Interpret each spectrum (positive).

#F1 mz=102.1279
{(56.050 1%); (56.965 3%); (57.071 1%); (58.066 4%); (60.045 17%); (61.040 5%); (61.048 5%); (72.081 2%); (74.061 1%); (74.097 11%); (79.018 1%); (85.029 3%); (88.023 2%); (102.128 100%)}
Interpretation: Composition C6H16N+; not identified further. Observed at 642 s.

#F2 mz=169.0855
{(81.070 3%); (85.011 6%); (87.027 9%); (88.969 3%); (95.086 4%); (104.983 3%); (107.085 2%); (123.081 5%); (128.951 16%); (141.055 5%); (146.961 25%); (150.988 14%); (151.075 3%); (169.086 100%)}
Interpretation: Ion C9H13O3+, likely [M+H]+ of C9H12O3; structure open. Observed at 642 s.

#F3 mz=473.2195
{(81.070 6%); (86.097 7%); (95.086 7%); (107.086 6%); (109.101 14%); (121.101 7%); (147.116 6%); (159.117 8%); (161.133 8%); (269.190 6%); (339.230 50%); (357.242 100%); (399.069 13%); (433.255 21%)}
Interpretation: Best ion formula, uncertain: C23H37O8S+. This ion alone may not settle the call. Some main peaks are unassigned, so the spectrum may be mixed. Observed at 642 s.

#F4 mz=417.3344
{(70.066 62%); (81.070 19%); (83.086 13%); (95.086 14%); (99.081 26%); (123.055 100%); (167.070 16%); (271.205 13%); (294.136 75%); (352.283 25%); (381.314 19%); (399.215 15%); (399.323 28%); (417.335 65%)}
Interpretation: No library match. Formula: undetermined. Precursor loses 2 H2O to 381.314. Small ions: 123.055 C6H7N2O+, 99.081 C6H11O+, 95.086 C7H11+, 83.086 C6H11+. Observed at 643 s.

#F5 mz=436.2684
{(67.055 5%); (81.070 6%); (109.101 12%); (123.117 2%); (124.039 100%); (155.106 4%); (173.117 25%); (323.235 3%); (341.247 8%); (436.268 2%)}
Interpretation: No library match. Ranked ion formulas (unconfirmed): C24H38NO6+, score 0.83. If C24H38NO6+: assigned ions: 341.247 C23H33O2+, 173.117 C9H17O3+, 109.101 C8H13+, 81.070 C6H9+, 67.055 C5H7+. Observed at 644 s.

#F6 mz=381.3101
{(72.081 100%) = C4H10N+; (89.108 65%) = C4H13N2+; (95.086 7%) = C7H11+; (98.060 8%) = C5H8NO+; (115.087 9%) = C5H11N2O+; (229.195 14%); (247.205 10%) = C17H27O+; (249.196 14%) = C15H25N2O+; (257.190 11%); (292.227 10%) = C18H30NO2+; (328.263 12%) = C22H34NO+; (346.273 36%) = C22H36NO2+; (363.300 53%) = C22H39N2O2+; (381.310 7%) = precursor}
Interpretation: Ion C22H41N2O3+, likely [M+H]+ of C22H40N2O3; structure open. (p = 0.81). Observed at 644 s.
Ranked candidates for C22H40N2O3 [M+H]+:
11% CCCCCC(O)C=CC1CCC(=O)C1CCCCC(=O)NCCCCN (in silico)
89% something else

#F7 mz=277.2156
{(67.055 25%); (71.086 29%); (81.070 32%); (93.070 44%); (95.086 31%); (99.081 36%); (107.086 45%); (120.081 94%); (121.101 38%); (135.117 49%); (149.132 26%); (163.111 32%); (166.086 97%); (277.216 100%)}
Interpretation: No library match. Formula: undetermined. Small ions: 163.111 C11H15O+, 149.132 C11H17+, 135.117 C10H15+, 121.101 C9H13+, 107.086 C8H11+, 99.081 C6H11O+, 95.086 C7H11+, 93.070 C7H9+. Observed at 645 s.

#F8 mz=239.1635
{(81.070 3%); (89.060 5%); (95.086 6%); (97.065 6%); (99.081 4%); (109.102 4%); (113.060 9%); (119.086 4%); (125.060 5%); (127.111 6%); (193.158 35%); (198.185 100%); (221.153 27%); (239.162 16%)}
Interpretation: Composition C14H23O3+; not identified further. Some main peaks are unassigned, so the spectrum may be mixed. Observed at 645 s.

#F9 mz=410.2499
{(252.120 8%) = C11H19NNaO4+; (269.191 2%) = C19H25O+; (275.201 2%) = C18H27O2+; (292.152 8%) = C14H23NNaO4+; (293.212 2%); (321.220 3%); (335.218 6%) = C18H32NaO4+; (338.220 2%); (339.231 10%); (356.227 4%); (357.242 14%); (374.231 7%); (392.240 16%) = C20H35NNaO5+; (410.251 100%) = precursor}
Interpretation: Best ion formula, uncertain: C20H37NNaO6+. (p = 0.62). Observed at 645 s.

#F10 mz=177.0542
{(81.071 14%); (93.070 17%) = C7H9+; (117.034 16%) = C8H5O+; (121.101 13%); (128.951 12%); (131.085 18%); (133.101 10%); (145.028 100%) = C9H5O2+; (146.961 29%); (149.023 26%) = C8H5O3+; (149.060 18%) = C9H9O2+; (153.956 12%); (159.117 33%); (177.054 75%) = precursor}
Interpretation: Ion C10H9O3+, likely [M+H]+ of C10H8O3; structure open. (p = 0.89). Observed at 646 s.

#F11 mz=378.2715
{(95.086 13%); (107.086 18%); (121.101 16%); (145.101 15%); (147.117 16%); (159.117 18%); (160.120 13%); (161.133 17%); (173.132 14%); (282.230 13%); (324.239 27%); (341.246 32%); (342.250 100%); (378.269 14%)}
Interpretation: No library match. Formula: undetermined. Precursor loses 2 H2O to 342.250. Small ions: 173.132 C13H17+, 161.133 C12H17+, 159.117 C12H15+, 147.117 C11H15+, 145.101 C11H13+, 121.101 C9H13+, 107.086 C8H11+, 95.086 C7H11+. Observed at 646 s.

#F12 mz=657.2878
{(205.070 11%); (289.152 10%) = C14H22N2NaO3+; (315.131 22%) = C15H20N2NaO4+; (319.104 8%); (329.147 30%) = C16H22N2NaO4+; (361.115 55%); (393.142 22%); (484.184 9%) = C26H27N3NaO5+; (485.191 22%); (486.199 9%) = C26H29N3NaO5+; (501.186 74%) = C26H28N3NaO6+•; (581.274 18%); (625.262 100%) = C33H38N4NaO7+; (657.290 12%) = precursor}
Interpretation: Ion C34H42N4NaO8+, likely [M+Na]+ of C34H42N4O8; structure open. Likely class: Tetrapyrroles and derivatives. (p = 0.81). Observed at 646 s.

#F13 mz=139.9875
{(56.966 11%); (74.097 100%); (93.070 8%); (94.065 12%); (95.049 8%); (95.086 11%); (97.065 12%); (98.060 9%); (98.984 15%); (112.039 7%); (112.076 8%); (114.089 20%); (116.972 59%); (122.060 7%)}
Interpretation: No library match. Formula: undetermined. Observed at 647 s.

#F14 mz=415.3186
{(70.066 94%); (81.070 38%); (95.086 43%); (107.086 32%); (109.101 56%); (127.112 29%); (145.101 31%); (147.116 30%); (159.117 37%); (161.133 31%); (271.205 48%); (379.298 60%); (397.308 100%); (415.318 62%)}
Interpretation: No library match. Formula: undetermined. Precursor loses H2O to 397.308, 2 H2O to 379.298. Small ions: 161.133 C12H17+, 159.117 C12H15+, 147.116 C11H15+, 145.101 C11H13+, 127.112 C8H15O+, 109.101 C8H13+, 107.086 C8H11+, 95.086 C7H11+. Observed at 647 s.

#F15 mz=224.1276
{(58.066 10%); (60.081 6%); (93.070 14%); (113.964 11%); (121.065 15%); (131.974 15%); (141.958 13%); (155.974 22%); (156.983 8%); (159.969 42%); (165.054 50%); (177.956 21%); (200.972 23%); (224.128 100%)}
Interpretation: Best ion formula, uncertain: C12H18NO3+. Observed at 647 s.

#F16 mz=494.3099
{(109.101 14%) = C8H13+; (136.076 17%) = C8H10NO+; (165.054 26%) = C9H9O3+; (173.117 13%) = C9H17O3+; (182.081 21%) = C9H12NO3+; (245.153 42%) = C16H21O2+; (258.185 44%) = C17H24NO+; (277.216 20%) = C18H29O2+; (287.164 100%) = C18H23O3+; (304.190 17%) = C18H26NO3+; (312.195 33%); (313.179 12%); (330.206 19%) = C20H28NO3+; (395.257 14%) = C26H35O3+}
Interpretation: Ion C27H44NO7+, likely [M+H]+ of C27H43NO7; structure open. (p = 0.87). Observed at 648 s.

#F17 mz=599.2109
{(137.059 9%) = C8H9O2+; (151.039 37%) = C8H7O3+; (153.054 34%) = C8H9O3+; (161.059 14%) = C10H9O2+; (253.086 16%) = C16H13O3+; (295.095 11%); (313.106 73%) = C18H17O5+; (327.122 66%); (341.101 61%) = C19H17O6+; (345.133 12%) = C19H21O6+; (355.117 100%) = C20H19O6+; (357.133 15%) = C20H21O6+; (373.127 75%) = C20H21O7+; (385.128 22%) = C21H21O7+}
Interpretation: Best ion formula, uncertain: C31H35O12+. (p = 0.78). Observed at 648 s.

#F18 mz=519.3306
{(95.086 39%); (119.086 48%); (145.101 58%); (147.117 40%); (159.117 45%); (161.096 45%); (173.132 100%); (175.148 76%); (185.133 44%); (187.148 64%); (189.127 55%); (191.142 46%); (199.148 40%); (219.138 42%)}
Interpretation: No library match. Formula: undetermined. Small ions: 173.132 C13H17+, 161.096 C11H13O+, 159.117 C12H15+, 147.117 C11H15+, 145.101 C11H13+, 119.086 C9H11+, 95.086 C7H11+. Observed at 648 s.

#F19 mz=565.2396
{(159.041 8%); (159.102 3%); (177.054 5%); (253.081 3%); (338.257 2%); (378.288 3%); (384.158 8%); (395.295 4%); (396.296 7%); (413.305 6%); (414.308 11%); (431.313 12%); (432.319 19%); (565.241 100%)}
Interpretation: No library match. Formula: undetermined. Small ions: 159.102 C8H15O3+. Observed at 648 s.

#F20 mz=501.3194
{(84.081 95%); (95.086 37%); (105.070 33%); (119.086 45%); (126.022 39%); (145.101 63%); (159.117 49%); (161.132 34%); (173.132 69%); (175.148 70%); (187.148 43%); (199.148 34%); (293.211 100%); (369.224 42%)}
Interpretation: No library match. Formula: undetermined. Small ions: 161.132 C12H17+, 159.117 C12H15+, 145.101 C11H13+, 119.086 C9H11+, 105.070 C8H9+, 95.086 C7H11+, 84.081 C5H10N+. Commonly read as 84.081 (lysine or pipecolate immonium), though other structures fit. Observed at 649 s.

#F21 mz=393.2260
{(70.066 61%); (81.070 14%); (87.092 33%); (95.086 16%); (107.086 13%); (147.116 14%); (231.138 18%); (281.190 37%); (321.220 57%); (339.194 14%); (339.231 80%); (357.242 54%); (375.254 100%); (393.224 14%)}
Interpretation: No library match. Formula: undetermined. Precursor loses 3 H2O to 339.194. Small ions: 147.116 C11H15+, 107.086 C8H11+, 95.086 C7H11+, 87.092 C4H11N2+, 81.070 C6H9+. Observed at 649 s.

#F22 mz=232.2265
{(57.071 3%) = C4H9+; (58.066 21%) = C3H8N+; (71.086 5%) = C5H11+; (84.081 4%) = C5H10N+; (102.092 33%) = C5H12NO+; (120.102 9%) = C5H14NO2+; (173.133 3%); (200.034 1%); (214.216 2%); (215.144 1%); (218.044 48%); (218.066 1%); (219.048 3%); (232.227 100%) = precursor}
Interpretation: Composition C13H30NO2+; not identified further. (p = 0.94). Observed at 650 s.

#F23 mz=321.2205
{(81.070 6%) = C6H9+; (95.086 6%) = C7H11+; (107.086 4%) = C8H11+; (109.065 4%) = C7H9O+; (109.101 4%) = C8H13+; (197.132 4%) = C15H17+; (213.127 4%) = C15H17O+; (239.142 11%) = C17H19O+; (265.159 5%) = C19H21O+; (277.196 4%) = C21H25+; (279.210 5%) = C21H27+; (293.226 4%) = C22H29+; (303.210 15%); (321.221 100%) = precursor}
Interpretation: Best ion formula, uncertain: C23H29O+. (p = 0.89). Observed at 651 s.

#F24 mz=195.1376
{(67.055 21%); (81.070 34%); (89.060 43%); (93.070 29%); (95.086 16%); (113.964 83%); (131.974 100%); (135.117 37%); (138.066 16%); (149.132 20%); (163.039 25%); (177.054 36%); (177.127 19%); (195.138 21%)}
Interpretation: Composition C12H19O2+; not identified further. Observed at 651 s.

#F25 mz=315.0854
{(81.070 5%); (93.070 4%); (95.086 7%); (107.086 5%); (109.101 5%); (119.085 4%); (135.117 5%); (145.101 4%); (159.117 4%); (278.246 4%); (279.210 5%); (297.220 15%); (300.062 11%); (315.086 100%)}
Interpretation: Best ion formula, uncertain: C17H15O6+. Observed at 652 s.

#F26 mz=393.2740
{(70.066 100%) = C4H8N+; (87.092 57%) = C4H11N2+; (88.076 17%) = C4H10NO+; (121.101 16%) = C9H13+; (243.174 13%) = C17H23O+; (253.157 9%); (271.169 13%); (281.190 13%) = C20H25O+; (321.221 22%); (328.227 21%) = C21H30NO2+; (339.231 32%); (357.250 40%); (358.237 12%) = C22H32NO3+; (375.257 46%)}
Interpretation: Ion C22H37N2O4+, likely [M+H]+ of C22H36N2O4; structure open. (p = 0.83). Observed at 652 s.

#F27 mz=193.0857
{(55.055 4%); (105.070 3%); (107.049 19%) = C7H7O+; (121.028 3%); (133.065 5%) = C9H9O+; (133.101 4%); (149.096 6%) = C10H13O+; (151.039 100%) = C8H7O3+; (152.042 3%); (161.060 7%) = C10H9O2+; (165.055 4%) = C9H9O3+; (175.075 11%) = C11H11O2+; (193.086 42%) = precursor}
Interpretation: Best ion formula, uncertain: C11H13O3+. This spectrum alone may not be enough to confirm it. (p = 0.80). Observed at 653 s.

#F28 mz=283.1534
{(57.071 11%) = C4H9+; (69.070 12%) = C5H9+; (71.086 11%) = C5H11+; (81.070 10%) = C6H9+; (83.086 9%) = C6H11+; (95.086 9%) = C7H11+; (97.102 11%) = C7H13+; (107.049 11%) = C7H7O+; (121.101 8%) = C9H13+; (135.117 9%) = C10H15+; (151.039 74%) = C8H7O3+; (193.086 74%) = C11H13O3+; (205.086 100%) = C12H13O3+; (247.132 44%) = C15H19O3+}
Interpretation: Ion C15H23O5+, likely [M+H]+ of C15H22O5; structure open. (p = 0.83). Observed at 653 s.

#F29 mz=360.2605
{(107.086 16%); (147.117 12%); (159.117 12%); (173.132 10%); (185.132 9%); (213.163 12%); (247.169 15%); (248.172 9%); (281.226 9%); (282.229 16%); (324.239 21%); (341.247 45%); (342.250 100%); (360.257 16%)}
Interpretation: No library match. Formula: undetermined. Precursor loses H2O to 342.250, 2 H2O to 324.239. Small ions: 159.117 C12H15+, 147.117 C11H15+, 107.086 C8H11+. Observed at 654 s.

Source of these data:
Organism: Mus musculus
Treatment: high-fat diet
Project: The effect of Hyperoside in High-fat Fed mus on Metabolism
